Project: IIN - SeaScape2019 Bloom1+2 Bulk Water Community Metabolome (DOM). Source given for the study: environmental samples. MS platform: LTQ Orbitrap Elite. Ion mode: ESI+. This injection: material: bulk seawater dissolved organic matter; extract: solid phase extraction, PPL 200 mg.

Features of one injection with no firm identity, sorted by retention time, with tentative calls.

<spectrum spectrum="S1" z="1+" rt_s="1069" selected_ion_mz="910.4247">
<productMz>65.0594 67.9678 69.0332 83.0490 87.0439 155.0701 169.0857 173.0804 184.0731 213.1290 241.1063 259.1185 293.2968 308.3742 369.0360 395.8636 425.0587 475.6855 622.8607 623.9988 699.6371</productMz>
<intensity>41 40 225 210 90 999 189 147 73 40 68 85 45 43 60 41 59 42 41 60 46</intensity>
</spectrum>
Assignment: Tentative composition C41H68NO21+.
Peak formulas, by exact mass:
69.0332: C4H5O+
83.0490: C5H7O+
87.0439: C4H7O2+
155.0701: C8H11O3+
169.0857: C9H13O3+
173.0804: C8H13O4+
241.1063: C12H17O5+

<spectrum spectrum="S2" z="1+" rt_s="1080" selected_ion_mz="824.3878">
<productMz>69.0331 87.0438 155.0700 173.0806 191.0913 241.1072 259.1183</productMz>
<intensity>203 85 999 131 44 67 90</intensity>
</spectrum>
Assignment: Ion C37H62NO19+, likely [M+NH4]+ of C37H58O19; structure open.
Peak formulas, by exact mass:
69.0331: C4H5O+
87.0438: C4H7O2+
155.0700: C8H11O3+
173.0806: C8H13O4+
191.0913: C8H15O5+
241.1072: C12H17O5+
Ranked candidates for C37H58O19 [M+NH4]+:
0.10 COC(=O)CC(C)OC(=O)CC(C)OC(=O)CC(C)OC(=O)CC(C)OC(=O)CC(C)OC(=O)CC(C)OC(=O)CC(C)OC(=O)CC(C)OC(=O)CC(C)O (in silico)
0.90 something else

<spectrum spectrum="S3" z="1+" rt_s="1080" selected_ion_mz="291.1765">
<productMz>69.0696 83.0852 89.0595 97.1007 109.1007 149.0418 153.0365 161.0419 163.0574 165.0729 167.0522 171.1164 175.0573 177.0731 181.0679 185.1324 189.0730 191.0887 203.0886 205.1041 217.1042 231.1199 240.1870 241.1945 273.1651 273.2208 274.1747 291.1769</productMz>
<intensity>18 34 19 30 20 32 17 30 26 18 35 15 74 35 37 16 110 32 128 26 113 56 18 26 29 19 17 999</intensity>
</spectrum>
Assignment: Tentative composition C18H27OS+.
Peak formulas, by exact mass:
69.0696: C5H9+
83.0852: C6H11+
97.1007: C7H13+ (C11H14OS lost)
109.1007: C8H13+ (C10H14OS lost)
149.0418: C9H9S+ (C9H18O lost)
153.0365: C8H9OS+ (C10H18 lost)
161.0419: C10H9S+ (C8H18O lost)
163.0574: C10H11S+ (C8H16O lost)
165.0729: C10H13S+ (C8H14O lost)
167.0522: C9H11OS+ (C9H16 lost)
171.1164: C13H15+ (C5H12OS lost)
175.0573: C11H11S+ (C7H16O lost)
177.0731: C11H13S+ (C7H14O lost)
181.0679: C10H13OS+ (C8H14 lost)
185.1324: C14H17+ (C4H10OS lost)
189.0730: C12H13S+ (C6H14O lost)
191.0887: C12H15S+ (C6H12O lost)
203.0886: C13H15S+ (C5H12O lost)
205.1041: C13H17S+ (C5H10O lost)
217.1042: C14H17S+ (C4H10O lost)
231.1199: C15H19S+ (C3H8O lost)
240.1870: C18H24+•
241.1945: C18H25+ (H2OS lost)
274.1747: C18H26S+•
291.1769: precursor

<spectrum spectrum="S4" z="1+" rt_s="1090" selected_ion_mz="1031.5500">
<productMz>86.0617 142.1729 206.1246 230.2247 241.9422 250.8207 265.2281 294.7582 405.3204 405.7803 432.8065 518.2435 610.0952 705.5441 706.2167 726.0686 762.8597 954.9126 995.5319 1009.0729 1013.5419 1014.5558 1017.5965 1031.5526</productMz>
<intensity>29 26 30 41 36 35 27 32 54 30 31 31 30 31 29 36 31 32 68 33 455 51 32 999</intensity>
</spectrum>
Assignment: Precursor loses H2O to 1013.5419, 2 H2O to 995.5319.

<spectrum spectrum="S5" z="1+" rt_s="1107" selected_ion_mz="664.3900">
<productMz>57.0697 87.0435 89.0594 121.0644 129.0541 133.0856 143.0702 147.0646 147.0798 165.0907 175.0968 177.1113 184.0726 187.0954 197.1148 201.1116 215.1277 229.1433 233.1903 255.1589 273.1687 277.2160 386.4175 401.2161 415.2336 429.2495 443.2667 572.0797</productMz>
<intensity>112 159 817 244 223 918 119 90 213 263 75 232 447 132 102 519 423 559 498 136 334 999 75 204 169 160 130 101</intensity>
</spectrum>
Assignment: By mass alone: 165.0907 C10H13O2+, 143.0702 C7H11O3+, 133.0856 C6H13O3+, 129.0541 C6H9O3+, 121.0644 C8H9O+, 89.0594 C4H9O2+, 87.0435 C4H7O2+, 57.0697 C4H9+. Often a marker: 133.0856 (polyethylene glycol unit), 89.0594 (polyethylene glycol unit); isomers are possible.

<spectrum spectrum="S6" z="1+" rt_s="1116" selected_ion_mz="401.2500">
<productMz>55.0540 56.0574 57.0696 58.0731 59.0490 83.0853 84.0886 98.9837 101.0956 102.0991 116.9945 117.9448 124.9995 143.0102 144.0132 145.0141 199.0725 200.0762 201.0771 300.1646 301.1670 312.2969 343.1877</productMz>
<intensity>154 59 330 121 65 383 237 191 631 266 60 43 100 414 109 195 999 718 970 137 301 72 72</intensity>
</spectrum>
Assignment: By mass alone: 101.0956 C6H13O+, 83.0853 C6H11+, 59.0490 C3H7O+, 57.0696 C4H9+, 55.0540 C4H7+.

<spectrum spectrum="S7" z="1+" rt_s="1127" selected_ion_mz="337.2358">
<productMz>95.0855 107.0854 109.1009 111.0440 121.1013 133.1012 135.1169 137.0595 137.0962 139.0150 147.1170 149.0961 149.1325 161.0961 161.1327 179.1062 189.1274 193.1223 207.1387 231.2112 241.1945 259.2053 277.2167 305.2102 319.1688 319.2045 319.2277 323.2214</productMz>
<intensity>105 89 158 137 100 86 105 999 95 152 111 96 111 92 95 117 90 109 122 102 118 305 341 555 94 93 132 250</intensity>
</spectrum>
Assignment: Precursor loses CH4O to 305.2102, C2H4O2 to 277.2167. By mass alone: 149.1325 C11H17+, 149.0961 C10H13O+, 147.1170 C11H15+, 137.0962 C9H13O+, 137.0595 C8H9O2+, 135.1169 C10H15+, 133.1012 C10H13+, 121.1013 C9H13+, 111.0440 C6H7O2+, 109.1009 C8H13+, 107.0854 C8H11+, 95.0855 C7H11+.

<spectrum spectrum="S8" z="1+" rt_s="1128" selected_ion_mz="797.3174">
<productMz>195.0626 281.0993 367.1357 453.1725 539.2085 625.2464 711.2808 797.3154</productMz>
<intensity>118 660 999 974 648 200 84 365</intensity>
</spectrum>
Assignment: Ion C36H54NaO18+, likely [M+Na]+ of C36H54O18; structure open. Likely class: Carboxylic acids and derivatives.
Peak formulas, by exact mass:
195.0626: C8H12NaO4+
281.0993: C12H18NaO6+
367.1357: C16H24NaO8+
453.1725: C20H30NaO10+
539.2085: C24H36NaO12+
711.2808: C32H48NaO16+ (C4H6O2 lost)
797.3154: precursor
Ranked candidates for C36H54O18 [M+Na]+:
0.18 CC1CC(=O)OC(C)CC(=O)OC(C)CC(=O)OC(C)CC(=O)OC(C)CC(=O)OC(C)CC(=O)OC(C)CC(=O)OC(C)CC(=O)OC(C)CC(=O)O1 (in silico)
0.82 something else

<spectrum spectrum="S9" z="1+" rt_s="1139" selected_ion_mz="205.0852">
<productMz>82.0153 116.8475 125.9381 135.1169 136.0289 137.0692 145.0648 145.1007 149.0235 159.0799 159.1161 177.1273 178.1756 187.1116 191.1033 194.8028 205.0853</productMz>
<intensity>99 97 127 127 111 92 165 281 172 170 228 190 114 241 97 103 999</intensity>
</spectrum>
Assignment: Tentative composition C12H13O3+.

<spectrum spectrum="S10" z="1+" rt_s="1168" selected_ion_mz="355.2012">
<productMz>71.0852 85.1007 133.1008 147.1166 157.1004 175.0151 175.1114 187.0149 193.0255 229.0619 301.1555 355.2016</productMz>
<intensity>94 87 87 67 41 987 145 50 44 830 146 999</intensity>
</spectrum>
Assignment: Ion C19H32O4P+, likely [M+H]+ of C19H31O4P; structure open. Likely class: Organic phosphoric acids and derivatives.
Peak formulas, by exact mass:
71.0852: C5H11+
85.1007: C6H13+
133.1008: C10H13+
147.1166: C11H15+
157.1004: C12H13+ (C7H19O4P lost)
175.0151: C6H8O4P+ (C13H24 lost)
175.1114: C12H15O+ (C7H17O3P lost)
187.0149: C7H8O4P+ (C12H24 lost)
229.0619: C10H14O4P+ (C9H18 lost)
301.1555: C15H26O4P+ (C4H6 lost)
355.2016: precursor

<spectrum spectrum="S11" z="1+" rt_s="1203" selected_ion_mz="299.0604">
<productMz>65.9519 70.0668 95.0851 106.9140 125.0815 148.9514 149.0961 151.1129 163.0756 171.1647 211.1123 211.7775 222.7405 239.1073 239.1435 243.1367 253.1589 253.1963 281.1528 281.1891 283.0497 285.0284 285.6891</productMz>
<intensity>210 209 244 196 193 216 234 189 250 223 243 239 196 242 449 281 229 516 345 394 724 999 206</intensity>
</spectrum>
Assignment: By mass alone: 125.0815 C5H9N4+, 95.0851 C7H11+.

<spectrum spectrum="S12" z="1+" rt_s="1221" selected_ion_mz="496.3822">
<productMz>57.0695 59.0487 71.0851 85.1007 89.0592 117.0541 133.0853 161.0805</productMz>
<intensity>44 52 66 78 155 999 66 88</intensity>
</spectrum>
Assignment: Likely CCCCCCCCCCCCOCCOCCOCCOCCOCCOCC(=O)OC or a close isomer (C25H50O8, [M+NH4]+). Likely class: Carboxylic acids and derivatives.
Peak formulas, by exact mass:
57.0695: C4H9+
59.0487: C3H7O+
71.0851: C5H11+
85.1007: C6H13+
89.0592: C4H9O2+
117.0541: C5H9O3+
133.0853: C6H13O3+
161.0805: C7H13O4+
Ranked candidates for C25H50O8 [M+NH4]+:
0.72 CCCCCCCCCCCCOCCOCCOCCOCCOCCOCC(=O)OC
0.28 something else

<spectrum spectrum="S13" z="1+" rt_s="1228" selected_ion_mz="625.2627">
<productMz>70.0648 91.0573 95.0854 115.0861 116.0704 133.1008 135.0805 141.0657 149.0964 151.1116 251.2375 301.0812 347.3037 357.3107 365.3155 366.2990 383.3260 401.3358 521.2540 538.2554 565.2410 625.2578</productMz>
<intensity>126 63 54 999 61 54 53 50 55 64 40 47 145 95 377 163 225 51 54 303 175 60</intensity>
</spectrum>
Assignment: Tentative composition C35H37N4O7+. This scan alone may not settle the call.
Peak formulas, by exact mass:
70.0648: C4H8N+
95.0854: C7H11+
115.0861: C5H11N2O+
116.0704: C5H10NO2+
133.1008: C10H13+
135.0805: C9H11O+
141.0657: C6H9N2O2+
149.0964: C10H13O+
151.1116: C10H15O+
301.0812: C15H13N2O5+
625.2578: precursor

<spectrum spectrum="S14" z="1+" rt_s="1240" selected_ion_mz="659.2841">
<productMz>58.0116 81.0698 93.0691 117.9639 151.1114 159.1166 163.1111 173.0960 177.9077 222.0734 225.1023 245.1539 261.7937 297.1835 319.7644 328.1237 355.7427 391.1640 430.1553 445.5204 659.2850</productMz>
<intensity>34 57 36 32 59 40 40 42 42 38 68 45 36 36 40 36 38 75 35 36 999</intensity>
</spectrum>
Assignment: Tentatively CC(C)(C)c1ccc(OP2(=O)OCC3(CO2)COP(=O)(Oc2ccc(C(C)(C)C)cc2C(C)(C)C)OC3)c(C(C)(C)C)c1 (C33H50O8P2, [M+Na]+). Another ion of the same compound would help confirm this.
Peak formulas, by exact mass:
81.0698: C6H9+
93.0691: C7H9+
151.1114: C10H15O+
159.1166: C12H15+
163.1111: C11H15O+
173.0960: C12H13O+
245.1539: C16H21O2+
297.1835: C20H25O2+
328.1237: C26H16+•
659.2850: precursor

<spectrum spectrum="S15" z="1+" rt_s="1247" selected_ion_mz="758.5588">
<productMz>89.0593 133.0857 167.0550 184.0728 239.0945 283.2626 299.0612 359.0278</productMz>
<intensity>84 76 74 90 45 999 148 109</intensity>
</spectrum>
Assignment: Likely CCCCCCCCCCCCCCCC(=O)OCCOCCOCCOCCOCCOCCOCCOCCOCCOCCOCCO or a close isomer (C38H76O13, [M+NH4]+).
Peak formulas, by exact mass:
89.0593: C4H9O2+
133.0857: C6H13O3+
167.0550: C5H11O6+
283.2626: C18H35O2+
299.0612: C9H15O11+
Ranked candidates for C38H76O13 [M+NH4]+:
0.71 CCCCCCCCCCCCCCCC(=O)OCCOCCOCCOCCOCCOCCOCCOCCOCCOCCOCCO
0.29 something else

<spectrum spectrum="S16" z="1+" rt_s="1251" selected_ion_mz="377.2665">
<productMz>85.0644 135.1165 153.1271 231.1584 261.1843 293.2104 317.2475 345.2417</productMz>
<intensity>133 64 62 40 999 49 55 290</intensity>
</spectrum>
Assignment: Ion C23H37O4+, likely [M+H]+ of C23H36O4; structure open.
Peak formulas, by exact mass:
85.0644: C5H9O+
135.1165: C10H15+
153.1271: C10H17O+
231.1584: C12H23O4+ (C11H14 lost)
261.1843: C17H25O2+ (C6H12O2 lost)
293.2104: C18H29O3+ (C5H8O lost)
317.2475: C21H33O2+ (C2H4O2 lost)
345.2417: C22H33O3+ (CH4O lost)

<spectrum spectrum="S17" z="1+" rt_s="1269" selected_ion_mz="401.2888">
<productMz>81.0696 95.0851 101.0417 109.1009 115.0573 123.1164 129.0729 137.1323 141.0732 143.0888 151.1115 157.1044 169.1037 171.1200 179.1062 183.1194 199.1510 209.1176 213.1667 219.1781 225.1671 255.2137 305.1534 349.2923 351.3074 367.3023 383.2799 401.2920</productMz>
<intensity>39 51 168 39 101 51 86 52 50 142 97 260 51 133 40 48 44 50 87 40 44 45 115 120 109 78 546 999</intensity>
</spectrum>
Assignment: Formula candidates: C23H45OS2+ (score 0.47, explains 91%). Precursor loses H2O to 383.2799, H2S to 367.3023. By mass alone: 151.1115 C10H15O+, 137.1323 C10H17+, 123.1164 C9H15+, 109.1009 C8H13+, 95.0851 C7H11+, 81.0696 C6H9+.

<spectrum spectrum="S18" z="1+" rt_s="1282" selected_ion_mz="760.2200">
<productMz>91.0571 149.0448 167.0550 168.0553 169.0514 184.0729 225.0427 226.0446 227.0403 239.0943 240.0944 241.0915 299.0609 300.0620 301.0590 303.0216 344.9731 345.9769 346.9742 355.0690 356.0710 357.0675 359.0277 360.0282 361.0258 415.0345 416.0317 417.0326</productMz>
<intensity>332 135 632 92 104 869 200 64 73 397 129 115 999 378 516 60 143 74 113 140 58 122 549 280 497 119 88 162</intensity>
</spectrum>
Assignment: Likely siloxane background ion.

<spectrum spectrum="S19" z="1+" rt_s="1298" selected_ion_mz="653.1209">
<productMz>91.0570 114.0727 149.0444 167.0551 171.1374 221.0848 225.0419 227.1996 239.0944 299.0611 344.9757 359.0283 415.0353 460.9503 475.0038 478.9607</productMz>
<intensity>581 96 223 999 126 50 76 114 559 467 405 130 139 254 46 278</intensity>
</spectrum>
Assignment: Likely siloxane background ion.
